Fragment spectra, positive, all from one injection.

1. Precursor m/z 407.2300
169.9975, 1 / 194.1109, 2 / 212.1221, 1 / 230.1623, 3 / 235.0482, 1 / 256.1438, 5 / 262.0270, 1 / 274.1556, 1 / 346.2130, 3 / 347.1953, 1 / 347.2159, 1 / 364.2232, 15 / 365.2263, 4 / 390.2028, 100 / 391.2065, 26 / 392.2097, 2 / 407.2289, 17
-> Precursor loses NH3 to 390.2028, HNCO to 364.2232. Ion formula probably C20H31N4O5+. It comes off at 4.9 min.

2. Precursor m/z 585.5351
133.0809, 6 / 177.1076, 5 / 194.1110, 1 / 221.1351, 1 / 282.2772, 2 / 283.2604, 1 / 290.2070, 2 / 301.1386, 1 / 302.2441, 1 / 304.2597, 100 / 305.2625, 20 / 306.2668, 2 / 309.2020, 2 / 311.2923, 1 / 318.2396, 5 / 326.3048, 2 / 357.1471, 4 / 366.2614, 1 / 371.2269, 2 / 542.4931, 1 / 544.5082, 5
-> Ion formula C36H70N2NaO2+; adduct and structure open. It comes off at 11.4 min.

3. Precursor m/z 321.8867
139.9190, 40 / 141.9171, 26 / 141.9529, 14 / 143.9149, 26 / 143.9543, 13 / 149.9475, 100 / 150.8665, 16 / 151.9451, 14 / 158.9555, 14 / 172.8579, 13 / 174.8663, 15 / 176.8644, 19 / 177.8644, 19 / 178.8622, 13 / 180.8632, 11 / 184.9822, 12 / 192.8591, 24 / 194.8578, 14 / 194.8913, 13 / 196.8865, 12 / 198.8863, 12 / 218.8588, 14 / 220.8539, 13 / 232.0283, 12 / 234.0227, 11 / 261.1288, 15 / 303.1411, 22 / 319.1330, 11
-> Likely inorganic or metal-containing ion. It comes off at 14.4 min.

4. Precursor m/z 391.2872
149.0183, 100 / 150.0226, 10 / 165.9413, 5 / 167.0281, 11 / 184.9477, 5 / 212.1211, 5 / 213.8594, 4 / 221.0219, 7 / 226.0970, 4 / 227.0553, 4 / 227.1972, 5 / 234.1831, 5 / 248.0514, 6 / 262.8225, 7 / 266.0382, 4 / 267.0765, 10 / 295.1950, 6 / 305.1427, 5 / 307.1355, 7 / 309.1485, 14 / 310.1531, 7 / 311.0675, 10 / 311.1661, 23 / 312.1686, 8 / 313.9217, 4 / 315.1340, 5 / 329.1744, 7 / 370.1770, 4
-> Ion formula probably C24H39O4+. Some main peaks are unassigned, so the spectrum may be mixed. It comes off at 3.5 min.

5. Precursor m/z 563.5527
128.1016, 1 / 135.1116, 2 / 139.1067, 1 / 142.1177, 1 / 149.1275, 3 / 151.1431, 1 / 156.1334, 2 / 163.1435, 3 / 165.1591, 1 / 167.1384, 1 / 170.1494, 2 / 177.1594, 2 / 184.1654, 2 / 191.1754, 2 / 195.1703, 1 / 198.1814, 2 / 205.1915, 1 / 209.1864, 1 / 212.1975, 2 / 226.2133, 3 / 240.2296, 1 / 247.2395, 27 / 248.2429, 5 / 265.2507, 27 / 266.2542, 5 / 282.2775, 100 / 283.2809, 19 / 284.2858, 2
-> Ion formula C36H71N2O2+; adduct and structure open. It comes off at 11.4 min.

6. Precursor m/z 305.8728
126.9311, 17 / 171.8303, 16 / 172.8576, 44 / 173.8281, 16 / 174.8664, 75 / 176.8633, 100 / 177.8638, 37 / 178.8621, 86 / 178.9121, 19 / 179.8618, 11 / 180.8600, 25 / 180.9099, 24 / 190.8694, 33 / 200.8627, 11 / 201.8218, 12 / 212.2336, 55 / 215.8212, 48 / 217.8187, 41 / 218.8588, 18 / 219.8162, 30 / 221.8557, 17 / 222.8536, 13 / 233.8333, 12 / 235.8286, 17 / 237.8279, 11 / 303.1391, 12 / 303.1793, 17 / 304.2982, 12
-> Likely inorganic or metal-containing ion. It comes off at 14.3 min.

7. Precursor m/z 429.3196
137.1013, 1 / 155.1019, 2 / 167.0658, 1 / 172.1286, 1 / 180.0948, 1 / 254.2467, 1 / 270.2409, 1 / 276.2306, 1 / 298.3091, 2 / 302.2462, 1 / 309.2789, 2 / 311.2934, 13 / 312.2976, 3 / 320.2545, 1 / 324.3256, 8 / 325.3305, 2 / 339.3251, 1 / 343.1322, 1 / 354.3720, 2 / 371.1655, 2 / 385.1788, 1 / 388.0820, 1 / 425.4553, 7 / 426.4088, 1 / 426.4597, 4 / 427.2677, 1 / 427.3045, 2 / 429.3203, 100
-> Ion formula probably C22H46NaO6+. This ion alone may not settle the call. It comes off at 10.3 min.

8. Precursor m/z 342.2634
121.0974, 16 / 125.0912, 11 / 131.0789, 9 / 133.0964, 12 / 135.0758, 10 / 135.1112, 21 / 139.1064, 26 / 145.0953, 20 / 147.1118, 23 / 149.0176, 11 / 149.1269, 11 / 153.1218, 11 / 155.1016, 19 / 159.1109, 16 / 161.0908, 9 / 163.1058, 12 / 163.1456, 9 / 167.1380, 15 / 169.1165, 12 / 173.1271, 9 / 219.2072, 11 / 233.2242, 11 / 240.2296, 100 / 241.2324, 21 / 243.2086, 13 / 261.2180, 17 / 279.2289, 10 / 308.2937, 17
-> Ion formula probably C19H36NO4+. A better scan would help confirm this. Some main peaks are unassigned, so the spectrum may be mixed. It comes off at 7.6 min.

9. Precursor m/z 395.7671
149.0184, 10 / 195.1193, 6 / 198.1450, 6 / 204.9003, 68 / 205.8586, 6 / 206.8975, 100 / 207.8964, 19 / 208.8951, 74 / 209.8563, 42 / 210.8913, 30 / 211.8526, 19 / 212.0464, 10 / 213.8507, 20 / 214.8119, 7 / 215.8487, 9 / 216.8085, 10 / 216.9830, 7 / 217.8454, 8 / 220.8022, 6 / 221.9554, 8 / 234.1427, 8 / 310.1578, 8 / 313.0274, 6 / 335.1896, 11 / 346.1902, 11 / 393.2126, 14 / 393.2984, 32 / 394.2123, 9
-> Likely inorganic or metal-containing ion. It comes off at 14.6 min.

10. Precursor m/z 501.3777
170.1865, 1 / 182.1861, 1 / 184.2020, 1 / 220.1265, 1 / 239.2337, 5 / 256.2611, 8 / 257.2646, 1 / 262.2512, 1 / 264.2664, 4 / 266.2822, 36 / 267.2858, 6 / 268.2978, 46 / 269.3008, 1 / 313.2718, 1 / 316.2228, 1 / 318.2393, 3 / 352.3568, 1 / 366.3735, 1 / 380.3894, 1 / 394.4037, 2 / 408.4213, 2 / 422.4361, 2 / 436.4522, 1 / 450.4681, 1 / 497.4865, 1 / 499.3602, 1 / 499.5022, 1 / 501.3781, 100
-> Ion formula C26H54NaO7+; adduct and structure open. This ion alone may not settle the call. It comes off at 11.3 min.

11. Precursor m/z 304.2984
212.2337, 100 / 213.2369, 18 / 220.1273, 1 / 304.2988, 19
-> Ion formula probably C21H38N+. Some main peaks are unassigned, so the spectrum may be mixed. It comes off at 8.2 min.

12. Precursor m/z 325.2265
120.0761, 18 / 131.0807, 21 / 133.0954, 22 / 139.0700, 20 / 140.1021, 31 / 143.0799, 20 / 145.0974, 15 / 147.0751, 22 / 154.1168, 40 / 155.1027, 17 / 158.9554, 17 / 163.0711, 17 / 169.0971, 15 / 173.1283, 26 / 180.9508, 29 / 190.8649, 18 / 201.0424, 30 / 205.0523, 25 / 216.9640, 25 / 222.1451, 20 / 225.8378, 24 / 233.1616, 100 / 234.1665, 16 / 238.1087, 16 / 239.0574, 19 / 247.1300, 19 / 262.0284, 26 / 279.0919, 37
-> Ion formula probably C21H29N2O+. Some main peaks are unassigned, so the spectrum may be mixed. It comes off at 6.0 min.

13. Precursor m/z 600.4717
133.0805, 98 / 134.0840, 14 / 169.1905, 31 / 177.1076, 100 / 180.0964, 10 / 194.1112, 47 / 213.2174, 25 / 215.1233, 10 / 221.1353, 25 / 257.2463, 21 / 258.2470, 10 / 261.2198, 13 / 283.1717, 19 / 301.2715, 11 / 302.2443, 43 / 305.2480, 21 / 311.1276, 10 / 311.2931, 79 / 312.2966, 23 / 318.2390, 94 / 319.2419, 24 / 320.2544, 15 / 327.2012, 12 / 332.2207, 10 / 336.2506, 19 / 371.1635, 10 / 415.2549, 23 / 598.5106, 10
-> Ion formula probably C30H66NO10+. It comes off at 10.3 min.

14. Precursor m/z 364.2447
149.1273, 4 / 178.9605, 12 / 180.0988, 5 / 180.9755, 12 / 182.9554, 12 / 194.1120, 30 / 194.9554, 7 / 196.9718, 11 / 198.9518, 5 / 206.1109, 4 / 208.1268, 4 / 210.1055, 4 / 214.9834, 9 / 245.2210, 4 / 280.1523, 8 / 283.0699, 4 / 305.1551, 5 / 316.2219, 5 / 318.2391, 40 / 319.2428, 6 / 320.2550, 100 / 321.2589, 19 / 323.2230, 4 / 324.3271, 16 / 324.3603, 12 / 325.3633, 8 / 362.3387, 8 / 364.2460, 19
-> Ion formula probably C19H35NNaO4+. It comes off at 9.0 min.

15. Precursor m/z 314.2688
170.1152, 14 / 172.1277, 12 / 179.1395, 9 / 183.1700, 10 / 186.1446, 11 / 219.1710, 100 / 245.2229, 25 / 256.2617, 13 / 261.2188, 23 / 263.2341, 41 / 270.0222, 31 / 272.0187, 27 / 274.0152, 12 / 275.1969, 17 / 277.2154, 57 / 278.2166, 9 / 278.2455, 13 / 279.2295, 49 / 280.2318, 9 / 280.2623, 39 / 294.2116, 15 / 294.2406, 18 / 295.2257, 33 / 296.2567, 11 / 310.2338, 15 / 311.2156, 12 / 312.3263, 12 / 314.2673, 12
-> Precursor loses H2O to 296.2567, H2O + NH3 to 279.2295, 2 H2O to 278.2455. Ion formula probably C18H36NO3+. Some main peaks are unassigned, so the spectrum may be mixed. It comes off at 7.3 min.

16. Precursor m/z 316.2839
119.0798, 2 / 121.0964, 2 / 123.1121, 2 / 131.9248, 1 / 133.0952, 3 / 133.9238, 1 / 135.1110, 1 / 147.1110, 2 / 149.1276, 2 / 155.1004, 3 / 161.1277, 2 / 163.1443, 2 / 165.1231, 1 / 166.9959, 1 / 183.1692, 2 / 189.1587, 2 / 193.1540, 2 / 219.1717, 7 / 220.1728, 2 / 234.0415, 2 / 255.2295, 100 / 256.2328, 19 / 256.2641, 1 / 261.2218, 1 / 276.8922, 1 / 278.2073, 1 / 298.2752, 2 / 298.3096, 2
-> Ion formula probably C18H38NO3+. It comes off at 7.9 min.

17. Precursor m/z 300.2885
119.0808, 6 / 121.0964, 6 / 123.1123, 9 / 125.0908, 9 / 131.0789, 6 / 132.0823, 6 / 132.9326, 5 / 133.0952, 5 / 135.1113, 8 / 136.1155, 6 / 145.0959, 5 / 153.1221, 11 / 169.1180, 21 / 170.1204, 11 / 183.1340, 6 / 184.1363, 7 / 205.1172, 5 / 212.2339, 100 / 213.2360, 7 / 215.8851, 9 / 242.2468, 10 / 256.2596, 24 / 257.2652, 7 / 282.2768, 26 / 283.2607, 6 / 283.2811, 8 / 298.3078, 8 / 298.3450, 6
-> Precursor loses H2O to 282.2768. Ion formula probably C18H38NO2+. Some main peaks are unassigned, so the spectrum may be mixed. It comes off at 10.7 min.

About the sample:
Organism or sample type: Aspergillus oryzae
Mass spectrometer: impact II
Study design: Aspergillus oryzae RIB40 was cultured in three different media (YPD, AF6 and EG:JM) and profiled by LC-MS/MS. The design allows comparison of metabolite profiles across growth media.
Strain: RIB40
Medium: AF6
Data set: Aspergillus oryzae RIB40 in different media
Tags: Aspergillus oryzae RIB40, Aspergillus
